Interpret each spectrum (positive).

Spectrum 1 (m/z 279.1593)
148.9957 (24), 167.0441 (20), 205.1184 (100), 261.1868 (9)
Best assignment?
Ion formula C16H23O4+; adduct and structure open. A better scan would help confirm this. Some main peaks are unassigned, so the spectrum may be mixed. Eluted at 11.7 min.

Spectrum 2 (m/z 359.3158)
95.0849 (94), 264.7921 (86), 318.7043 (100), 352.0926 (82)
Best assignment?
Ion formula C21H43O4+; adduct and structure open. A better scan would help confirm this. Eluted at 11.6 min.

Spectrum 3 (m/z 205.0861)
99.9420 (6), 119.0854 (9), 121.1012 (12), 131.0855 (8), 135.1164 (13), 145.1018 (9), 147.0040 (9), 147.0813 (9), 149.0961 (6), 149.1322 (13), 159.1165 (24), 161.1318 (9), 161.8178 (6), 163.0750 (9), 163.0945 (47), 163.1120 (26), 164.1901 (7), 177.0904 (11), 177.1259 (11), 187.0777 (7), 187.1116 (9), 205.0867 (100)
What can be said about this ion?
Ion formula probably C12H13O3+. A better scan would help confirm this. Eluted at 11.7 min.

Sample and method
Mass spectrometer: LTQ Velos ETD
Run type: pooled QC
Method: LC-MS/MS lipidomics, positive mode
Project: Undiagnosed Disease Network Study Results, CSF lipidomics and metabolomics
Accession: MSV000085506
